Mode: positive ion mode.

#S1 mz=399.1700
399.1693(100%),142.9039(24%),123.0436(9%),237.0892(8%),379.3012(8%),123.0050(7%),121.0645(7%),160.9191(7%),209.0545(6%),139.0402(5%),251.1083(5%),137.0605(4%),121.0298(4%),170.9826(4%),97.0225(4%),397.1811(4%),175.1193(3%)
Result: Low-mass fragments fit 121.0645 C8H9O+. Retention time: 311 s.

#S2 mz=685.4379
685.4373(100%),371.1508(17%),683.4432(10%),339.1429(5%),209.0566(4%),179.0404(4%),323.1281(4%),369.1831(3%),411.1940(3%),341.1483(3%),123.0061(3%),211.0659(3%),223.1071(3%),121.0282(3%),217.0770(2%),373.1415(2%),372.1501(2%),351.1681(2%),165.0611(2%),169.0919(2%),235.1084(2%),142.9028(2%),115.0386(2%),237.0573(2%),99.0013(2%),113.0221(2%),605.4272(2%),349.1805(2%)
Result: Composition C42H63NaO4P+; not identified further. This ion alone may not settle the call. Retention time: 311 s.

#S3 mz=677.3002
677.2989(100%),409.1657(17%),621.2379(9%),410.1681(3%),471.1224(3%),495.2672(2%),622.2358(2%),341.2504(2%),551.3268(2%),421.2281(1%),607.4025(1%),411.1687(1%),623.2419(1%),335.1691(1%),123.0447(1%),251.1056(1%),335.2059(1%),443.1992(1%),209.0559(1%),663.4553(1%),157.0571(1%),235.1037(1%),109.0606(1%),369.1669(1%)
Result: Mass differences fit C4H8 to 621.2379. Retention time: 315 s.

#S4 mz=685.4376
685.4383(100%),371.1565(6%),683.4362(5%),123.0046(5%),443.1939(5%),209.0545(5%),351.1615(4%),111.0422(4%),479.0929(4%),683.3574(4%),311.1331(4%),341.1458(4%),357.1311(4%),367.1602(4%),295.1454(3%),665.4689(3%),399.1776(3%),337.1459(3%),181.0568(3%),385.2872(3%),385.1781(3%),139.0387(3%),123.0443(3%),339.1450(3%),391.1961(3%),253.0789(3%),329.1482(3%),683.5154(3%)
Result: Composition C42H63NaO4P+; not identified further. This ion alone may not settle the call. Retention time: 317 s.

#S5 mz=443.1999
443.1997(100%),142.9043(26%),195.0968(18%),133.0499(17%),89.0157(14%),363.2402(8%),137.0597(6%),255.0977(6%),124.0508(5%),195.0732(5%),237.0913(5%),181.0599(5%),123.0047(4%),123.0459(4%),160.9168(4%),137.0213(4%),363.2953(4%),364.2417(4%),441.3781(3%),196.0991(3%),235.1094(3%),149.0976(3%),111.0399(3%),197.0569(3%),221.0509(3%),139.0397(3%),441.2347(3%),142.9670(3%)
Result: Low-mass fragments fit 137.0597 C8H9O2+, 133.0499 C5H9O4+, 124.0508 C5H6N3O+. Retention time: 319 s.

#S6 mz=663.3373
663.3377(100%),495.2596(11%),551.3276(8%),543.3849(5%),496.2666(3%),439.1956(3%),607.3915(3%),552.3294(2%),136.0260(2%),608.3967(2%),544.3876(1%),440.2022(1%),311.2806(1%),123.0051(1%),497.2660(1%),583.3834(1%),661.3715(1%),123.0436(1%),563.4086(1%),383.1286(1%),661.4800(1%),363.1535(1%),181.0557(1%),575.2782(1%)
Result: Ion formula probably C31H47N6O10+. This spectrum alone may not be enough to confirm it. Estimated probability 0.61. Retention time: 330 s.
Possible structures for C31H46N6O10 [M+H]+ (probability): CC(NC(=O)C1CCCN1C(=O)C(NC(=O)C(Cc1ccccc1)NC(=O)C(N)CCC(=O)O)C(C)O)C(=O)NC(C(=O)O)C(C)C (in silico) (10%) | other (90%)

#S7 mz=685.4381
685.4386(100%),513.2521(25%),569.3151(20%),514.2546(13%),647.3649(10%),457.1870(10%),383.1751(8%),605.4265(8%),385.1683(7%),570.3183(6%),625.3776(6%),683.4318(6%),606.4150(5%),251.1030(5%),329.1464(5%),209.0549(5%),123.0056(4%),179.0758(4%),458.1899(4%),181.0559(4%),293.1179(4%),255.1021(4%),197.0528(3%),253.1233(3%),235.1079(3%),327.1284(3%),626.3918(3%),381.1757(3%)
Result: Ion formula probably C42H63NaO4P+. This ion alone may not settle the call. Retention time: 336 s.

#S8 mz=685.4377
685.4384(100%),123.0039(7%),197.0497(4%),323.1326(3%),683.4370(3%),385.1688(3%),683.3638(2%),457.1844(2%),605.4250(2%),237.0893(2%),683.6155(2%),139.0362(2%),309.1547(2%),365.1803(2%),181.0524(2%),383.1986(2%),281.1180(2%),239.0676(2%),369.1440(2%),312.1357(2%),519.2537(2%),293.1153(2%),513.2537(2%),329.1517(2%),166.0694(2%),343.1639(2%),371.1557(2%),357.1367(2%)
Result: Ion formula probably C42H63NaO4P+. This ion alone may not settle the call. Retention time: 343 s.

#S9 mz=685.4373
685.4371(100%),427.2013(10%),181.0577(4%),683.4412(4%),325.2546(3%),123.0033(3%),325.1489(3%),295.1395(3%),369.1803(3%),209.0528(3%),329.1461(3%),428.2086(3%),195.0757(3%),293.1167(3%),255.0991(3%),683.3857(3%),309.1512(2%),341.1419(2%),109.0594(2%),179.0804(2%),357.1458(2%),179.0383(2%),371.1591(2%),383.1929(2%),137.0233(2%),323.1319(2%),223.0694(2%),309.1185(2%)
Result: Ion formula probably C42H63NaO4P+. This ion alone may not settle the call. Retention time: 347 s.

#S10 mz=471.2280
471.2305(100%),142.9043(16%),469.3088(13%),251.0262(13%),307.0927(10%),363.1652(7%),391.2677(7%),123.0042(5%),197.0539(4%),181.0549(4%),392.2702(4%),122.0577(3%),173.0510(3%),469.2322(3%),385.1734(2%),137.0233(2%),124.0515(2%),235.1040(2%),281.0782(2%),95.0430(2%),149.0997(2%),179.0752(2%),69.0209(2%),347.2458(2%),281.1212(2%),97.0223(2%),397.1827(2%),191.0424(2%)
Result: Unassigned. Retention time: 355 s.

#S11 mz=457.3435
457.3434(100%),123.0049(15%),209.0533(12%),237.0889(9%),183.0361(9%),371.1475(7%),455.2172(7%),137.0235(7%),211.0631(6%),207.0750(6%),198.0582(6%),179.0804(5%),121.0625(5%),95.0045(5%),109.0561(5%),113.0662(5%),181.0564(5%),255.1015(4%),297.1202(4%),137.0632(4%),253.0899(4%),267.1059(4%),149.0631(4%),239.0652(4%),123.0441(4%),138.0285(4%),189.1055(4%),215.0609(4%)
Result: Ion formula probably C28H45N2O3+. This scan alone may not settle the call. Retention time: 362 s.

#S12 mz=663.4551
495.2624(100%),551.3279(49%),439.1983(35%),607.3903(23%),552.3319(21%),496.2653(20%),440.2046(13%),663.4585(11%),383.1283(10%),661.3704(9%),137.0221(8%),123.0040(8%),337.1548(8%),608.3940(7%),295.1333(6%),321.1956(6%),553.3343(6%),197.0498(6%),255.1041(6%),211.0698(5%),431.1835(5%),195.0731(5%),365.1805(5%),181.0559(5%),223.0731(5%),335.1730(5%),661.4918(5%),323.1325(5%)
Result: Composition C42H64O4P+; not identified further. This scan alone may not settle the call. Retention time: 390 s.

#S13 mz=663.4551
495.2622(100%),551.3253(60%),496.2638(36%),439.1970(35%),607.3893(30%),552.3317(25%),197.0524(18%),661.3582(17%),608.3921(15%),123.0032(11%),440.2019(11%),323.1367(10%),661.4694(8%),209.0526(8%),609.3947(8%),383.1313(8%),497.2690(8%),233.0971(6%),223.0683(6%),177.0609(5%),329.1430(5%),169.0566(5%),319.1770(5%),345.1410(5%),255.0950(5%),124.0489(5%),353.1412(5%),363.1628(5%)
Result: Composition C42H64O4P+; not identified further. This scan alone may not settle the call. Retention time: 391 s.

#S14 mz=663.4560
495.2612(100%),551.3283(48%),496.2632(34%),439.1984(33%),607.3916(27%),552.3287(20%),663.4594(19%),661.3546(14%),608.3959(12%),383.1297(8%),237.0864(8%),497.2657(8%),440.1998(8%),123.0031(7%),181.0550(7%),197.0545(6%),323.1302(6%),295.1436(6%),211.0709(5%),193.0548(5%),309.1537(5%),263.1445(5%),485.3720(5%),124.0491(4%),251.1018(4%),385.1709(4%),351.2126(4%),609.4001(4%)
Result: Composition C42H64O4P+; not identified further. This scan alone may not settle the call. Retention time: 393 s.

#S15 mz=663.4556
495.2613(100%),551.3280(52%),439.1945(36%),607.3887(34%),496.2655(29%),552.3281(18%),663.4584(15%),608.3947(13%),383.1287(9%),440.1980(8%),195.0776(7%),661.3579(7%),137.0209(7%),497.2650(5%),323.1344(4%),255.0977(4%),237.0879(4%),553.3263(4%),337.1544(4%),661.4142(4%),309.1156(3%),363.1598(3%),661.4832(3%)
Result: Composition C42H64O4P+; not identified further. This scan alone may not settle the call. Retention time: 395 s.

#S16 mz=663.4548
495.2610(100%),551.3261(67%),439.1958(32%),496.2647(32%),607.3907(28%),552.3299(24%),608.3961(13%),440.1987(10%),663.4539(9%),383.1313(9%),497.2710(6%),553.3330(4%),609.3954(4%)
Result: Composition C42H64O4P+; not identified further. This scan alone may not settle the call. Retention time: 397 s.

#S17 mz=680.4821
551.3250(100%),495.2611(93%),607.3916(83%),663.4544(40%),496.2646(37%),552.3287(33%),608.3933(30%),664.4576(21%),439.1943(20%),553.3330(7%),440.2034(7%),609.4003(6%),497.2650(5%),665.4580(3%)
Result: Ion formula probably C42H67NO4P+. This ion alone may not settle the call. Retention time: 398 s.

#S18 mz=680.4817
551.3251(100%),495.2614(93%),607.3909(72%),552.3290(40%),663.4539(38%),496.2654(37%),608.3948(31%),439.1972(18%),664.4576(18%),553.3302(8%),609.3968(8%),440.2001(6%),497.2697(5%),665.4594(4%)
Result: Ion formula probably C42H67NO4P+. Retention time: 399 s.

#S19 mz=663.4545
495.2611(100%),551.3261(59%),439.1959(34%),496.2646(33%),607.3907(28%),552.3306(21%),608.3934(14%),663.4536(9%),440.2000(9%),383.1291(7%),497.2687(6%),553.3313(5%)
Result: Composition C42H64O4P+; not identified further. This scan alone may not settle the call. Retention time: 401 s.

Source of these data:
Source: Pseudo-nitzschia multistriata
MS platform: impact HD
Preparation in this study: Cells dried and extracted with methanol; supernatants extracted by C18 solid phase extraction and eluted with methanol. UPLC Kinetex C18 column, Bruker Maxis Impact Q-TOF, ESI positive mode.
Study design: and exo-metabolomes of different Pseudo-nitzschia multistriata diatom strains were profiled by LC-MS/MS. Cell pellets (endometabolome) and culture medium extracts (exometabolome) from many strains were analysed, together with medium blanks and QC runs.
Material: culture supernatant (exometabolome)
Extract: methanol; C18 solid phase extraction
Dataset: Pseudo-nitzschia multistriata
